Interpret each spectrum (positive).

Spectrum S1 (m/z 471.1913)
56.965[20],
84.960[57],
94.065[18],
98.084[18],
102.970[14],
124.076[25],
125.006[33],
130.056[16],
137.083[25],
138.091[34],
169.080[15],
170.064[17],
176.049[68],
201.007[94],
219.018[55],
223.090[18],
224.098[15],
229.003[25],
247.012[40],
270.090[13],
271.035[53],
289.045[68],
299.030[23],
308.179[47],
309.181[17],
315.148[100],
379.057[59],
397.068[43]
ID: By mass alone: 138.091 C8H12NO+, 124.076 C7H10NO+, 94.065 C6H8N+. Eluted at 0.7 min.

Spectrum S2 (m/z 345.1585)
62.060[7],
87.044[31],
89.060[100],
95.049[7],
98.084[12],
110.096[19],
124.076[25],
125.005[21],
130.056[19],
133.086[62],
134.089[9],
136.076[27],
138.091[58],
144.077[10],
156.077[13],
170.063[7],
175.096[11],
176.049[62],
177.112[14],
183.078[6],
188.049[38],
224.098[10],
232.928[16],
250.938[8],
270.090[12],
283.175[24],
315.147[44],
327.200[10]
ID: Neutral losses: CH2O to 315.147. By mass alone: 156.077 C6H10N3O2+, 136.076 C8H10NO+, 110.096 C7H12N+, 89.060 C4H9O2+, 87.044 C4H7O2+, 62.060 C2H8NO+. Often a marker: 136.076 (tyrosine immonium), 89.060 (polyethylene glycol unit); isomers are possible. Tentative formulas, best first: C14H25N4O4S+, score 0.12. Eluted at 1.1 min.

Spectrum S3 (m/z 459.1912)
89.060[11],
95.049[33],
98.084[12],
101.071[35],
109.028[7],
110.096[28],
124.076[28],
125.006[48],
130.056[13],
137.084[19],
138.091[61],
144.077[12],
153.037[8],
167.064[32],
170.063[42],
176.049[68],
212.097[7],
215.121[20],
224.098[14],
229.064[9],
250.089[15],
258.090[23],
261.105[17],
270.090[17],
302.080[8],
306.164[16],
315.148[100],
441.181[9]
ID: By mass alone: 138.091 C8H12NO+, 124.076 C7H10NO+, 110.096 C7H12N+, 101.071 C4H9N2O+, 95.049 C6H7O+, 89.060 C4H9O2+. Tentative formulas, best first: C19H31N4O7S+, score 0.16. Eluted at 0.9 min.

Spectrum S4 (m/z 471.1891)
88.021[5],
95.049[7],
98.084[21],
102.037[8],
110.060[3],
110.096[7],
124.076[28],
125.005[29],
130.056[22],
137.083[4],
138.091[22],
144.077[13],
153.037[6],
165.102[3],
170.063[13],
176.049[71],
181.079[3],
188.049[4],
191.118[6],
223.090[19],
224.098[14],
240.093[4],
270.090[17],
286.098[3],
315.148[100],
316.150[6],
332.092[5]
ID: By mass alone: 138.091 C8H12NO+, 124.076 C7H10NO+, 110.096 C7H12N+, 95.049 C6H7O+. Eluted at 1.2 min.

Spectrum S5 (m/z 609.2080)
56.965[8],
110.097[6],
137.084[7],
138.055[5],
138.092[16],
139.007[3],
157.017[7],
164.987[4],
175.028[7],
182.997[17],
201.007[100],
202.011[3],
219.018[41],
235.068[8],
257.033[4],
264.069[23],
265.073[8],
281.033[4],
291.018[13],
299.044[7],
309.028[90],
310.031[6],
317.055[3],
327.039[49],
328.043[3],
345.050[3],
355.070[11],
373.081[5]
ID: By mass alone: 138.092 C8H12NO+, 110.097 C7H12N+. Eluted at 0.8 min.

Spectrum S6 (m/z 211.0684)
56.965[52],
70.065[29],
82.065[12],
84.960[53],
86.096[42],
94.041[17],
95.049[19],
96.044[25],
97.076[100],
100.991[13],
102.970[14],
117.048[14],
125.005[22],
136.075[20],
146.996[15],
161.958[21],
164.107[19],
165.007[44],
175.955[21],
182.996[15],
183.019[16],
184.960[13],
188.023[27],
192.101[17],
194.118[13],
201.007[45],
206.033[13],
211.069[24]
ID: By mass alone: 97.076 C5H9N2+, 86.096 C5H12N+, 82.065 C5H8N+, 70.065 C4H8N+. Often a marker: 86.096 (leucine or isoleucine immonium), 70.065 (proline immonium); isomers are possible. Eluted at 1.3 min.

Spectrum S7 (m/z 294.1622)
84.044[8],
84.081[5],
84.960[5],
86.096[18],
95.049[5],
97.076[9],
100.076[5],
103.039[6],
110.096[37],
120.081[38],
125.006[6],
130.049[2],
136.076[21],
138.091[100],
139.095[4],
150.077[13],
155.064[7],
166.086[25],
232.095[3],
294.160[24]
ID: By mass alone: 120.081 C8H10N+, 110.096 C7H12N+, 97.076 C5H9N2+, 86.096 C5H12N+, 84.081 C5H10N+, 84.044 C4H6NO+. Often a marker: 120.081 (phenylalanine immonium), 86.096 (leucine or isoleucine immonium); isomers are possible. Eluted at 1.3 min.

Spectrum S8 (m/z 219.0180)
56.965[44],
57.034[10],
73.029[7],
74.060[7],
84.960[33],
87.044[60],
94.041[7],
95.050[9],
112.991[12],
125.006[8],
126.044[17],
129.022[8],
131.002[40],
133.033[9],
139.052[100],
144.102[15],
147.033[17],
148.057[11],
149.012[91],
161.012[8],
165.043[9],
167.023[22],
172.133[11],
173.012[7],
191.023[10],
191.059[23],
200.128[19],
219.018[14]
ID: Neutral losses: CO to 191.023, HPO3 to 139.052, C6H10O5 to 56.965. By mass alone: 87.044 C4H7O2+, 73.029 C3H5O2+, 57.034 C3H5O+. Eluted at 0.7 min.

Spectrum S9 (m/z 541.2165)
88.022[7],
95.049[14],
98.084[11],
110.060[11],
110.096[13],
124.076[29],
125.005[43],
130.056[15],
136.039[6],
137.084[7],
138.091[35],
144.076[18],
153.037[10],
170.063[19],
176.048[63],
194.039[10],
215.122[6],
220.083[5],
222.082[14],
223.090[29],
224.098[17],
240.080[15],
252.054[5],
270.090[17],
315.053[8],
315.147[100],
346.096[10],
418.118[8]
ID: By mass alone: 144.076 C5H10N3O2+, 124.076 C7H10NO+, 110.096 C7H12N+. Eluted at 1.2 min.

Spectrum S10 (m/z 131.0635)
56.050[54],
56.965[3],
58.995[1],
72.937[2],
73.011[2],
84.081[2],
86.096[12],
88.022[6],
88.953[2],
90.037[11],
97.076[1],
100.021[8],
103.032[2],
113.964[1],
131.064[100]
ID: C5H11N2S+; most likely C5H10N2S as [M+H]+. No structure assigned. Estimated probability 0.89. Eluted at 1.1 min.
Assigned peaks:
131.064 precursor
100.021 C4H6NS+ (loss of CH5N)
90.037 C3H8NS+ (loss of C2H3N)
88.022 C3H6NS+ (loss of C2H5N)
56.050 C3H6N+ (loss of C2H5NS)

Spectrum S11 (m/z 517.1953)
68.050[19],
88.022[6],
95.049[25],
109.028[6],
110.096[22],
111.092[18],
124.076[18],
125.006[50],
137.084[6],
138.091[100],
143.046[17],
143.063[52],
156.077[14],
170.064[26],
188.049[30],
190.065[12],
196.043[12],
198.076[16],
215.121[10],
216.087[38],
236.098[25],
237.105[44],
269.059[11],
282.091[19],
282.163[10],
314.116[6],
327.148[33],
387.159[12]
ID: By mass alone: 138.091 C8H12NO+, 111.092 C6H11N2+, 110.096 C7H12N+, 68.050 C4H6N+. Eluted at 1.2 min.

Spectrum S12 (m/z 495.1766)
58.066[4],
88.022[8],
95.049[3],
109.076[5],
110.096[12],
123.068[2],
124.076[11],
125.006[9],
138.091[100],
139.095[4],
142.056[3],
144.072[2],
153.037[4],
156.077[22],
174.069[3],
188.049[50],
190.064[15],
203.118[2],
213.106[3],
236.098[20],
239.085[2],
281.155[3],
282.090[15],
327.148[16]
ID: By mass alone: 138.091 C8H12NO+, 124.076 C7H10NO+, 110.096 C7H12N+. Eluted at 1.0 min.

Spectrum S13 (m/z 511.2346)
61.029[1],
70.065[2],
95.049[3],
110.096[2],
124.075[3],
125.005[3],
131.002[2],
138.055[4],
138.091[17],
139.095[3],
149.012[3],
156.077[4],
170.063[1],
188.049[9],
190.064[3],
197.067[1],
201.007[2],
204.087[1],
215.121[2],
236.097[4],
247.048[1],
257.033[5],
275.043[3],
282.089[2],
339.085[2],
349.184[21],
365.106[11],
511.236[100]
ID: Neutral losses: C6H10O5 to 349.184. By mass alone: 156.077 C6H10N3O2+, 138.091 C8H12NO+, 138.055 C7H8NO2+, 110.096 C7H12N+, 70.065 C4H8N+, 61.029 C2H5O2+. Eluted at 0.7 min.

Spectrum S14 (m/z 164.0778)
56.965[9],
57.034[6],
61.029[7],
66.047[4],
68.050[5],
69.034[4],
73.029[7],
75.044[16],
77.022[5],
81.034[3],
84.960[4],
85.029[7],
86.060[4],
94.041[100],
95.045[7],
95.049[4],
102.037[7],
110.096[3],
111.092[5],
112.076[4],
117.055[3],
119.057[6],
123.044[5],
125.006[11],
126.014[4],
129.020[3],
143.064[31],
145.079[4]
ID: By mass alone: 111.092 C6H11N2+. Eluted at 0.7 min.

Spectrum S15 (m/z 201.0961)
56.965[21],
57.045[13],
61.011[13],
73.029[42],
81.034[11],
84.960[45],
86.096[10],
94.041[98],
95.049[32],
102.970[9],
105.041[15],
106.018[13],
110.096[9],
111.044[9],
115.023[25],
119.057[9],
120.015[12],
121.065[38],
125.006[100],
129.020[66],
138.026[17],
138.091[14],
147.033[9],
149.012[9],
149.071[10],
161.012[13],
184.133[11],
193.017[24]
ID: By mass alone: 111.044 C6H7O2+, 95.049 C6H7O+, 81.034 C5H5O+, 73.029 C3H5O2+, 57.045 C2H5N2+. Eluted at 0.7 min.

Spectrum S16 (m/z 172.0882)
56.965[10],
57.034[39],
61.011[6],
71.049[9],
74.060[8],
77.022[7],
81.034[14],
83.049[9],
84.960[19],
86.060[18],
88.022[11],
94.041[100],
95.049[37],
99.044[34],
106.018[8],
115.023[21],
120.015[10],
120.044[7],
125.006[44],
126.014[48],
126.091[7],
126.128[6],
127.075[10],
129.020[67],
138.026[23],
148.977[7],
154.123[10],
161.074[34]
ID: Neutral losses: C6H6 to 94.041. Eluted at 0.9 min.

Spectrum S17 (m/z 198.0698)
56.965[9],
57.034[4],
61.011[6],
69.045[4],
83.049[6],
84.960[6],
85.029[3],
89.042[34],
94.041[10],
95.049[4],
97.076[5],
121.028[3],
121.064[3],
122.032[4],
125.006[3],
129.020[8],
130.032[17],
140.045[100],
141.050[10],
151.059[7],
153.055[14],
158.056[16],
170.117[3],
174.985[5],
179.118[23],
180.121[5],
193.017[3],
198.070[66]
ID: Tentative composition C7H9N4O3+. The selected precursor is its M+1 isotope peak. Estimated probability 0.72. Eluted at 0.7 min.

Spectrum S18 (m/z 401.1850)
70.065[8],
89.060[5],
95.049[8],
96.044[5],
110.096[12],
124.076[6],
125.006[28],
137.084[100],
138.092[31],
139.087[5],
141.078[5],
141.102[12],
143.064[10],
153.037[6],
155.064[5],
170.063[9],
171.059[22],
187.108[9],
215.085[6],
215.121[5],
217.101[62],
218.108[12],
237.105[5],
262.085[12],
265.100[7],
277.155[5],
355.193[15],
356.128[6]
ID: By mass alone: 141.102 C7H13N2O+, 138.092 C8H12NO+, 124.076 C7H10NO+, 110.096 C7H12N+, 95.049 C6H7O+, 89.060 C4H9O2+, 70.065 C4H8N+. Tentative formulas, best first: C17H29N4O5S+, score 0.13. Eluted at 1.0 min.

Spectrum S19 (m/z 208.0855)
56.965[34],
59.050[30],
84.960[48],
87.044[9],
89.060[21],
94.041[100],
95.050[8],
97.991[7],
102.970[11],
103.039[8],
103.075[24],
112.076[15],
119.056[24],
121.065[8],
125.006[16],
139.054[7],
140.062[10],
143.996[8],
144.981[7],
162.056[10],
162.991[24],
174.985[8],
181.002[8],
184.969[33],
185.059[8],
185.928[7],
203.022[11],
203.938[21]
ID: By mass alone: 89.060 C4H9O2+, 87.044 C4H7O2+, 59.050 C3H7O+. Often a marker: 89.060 (polyethylene glycol unit); isomers are possible. Eluted at 1.1 min.

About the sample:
Species: Homo sapiens
Mass spectrometer: Q Exactive
Study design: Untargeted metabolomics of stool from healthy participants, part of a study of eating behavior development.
Material: stool
Extract: ethanol-water (9:1)
Clinical group: healthy
Method: C18 RP-UHPLC, Q Exactive, positive mode
Title: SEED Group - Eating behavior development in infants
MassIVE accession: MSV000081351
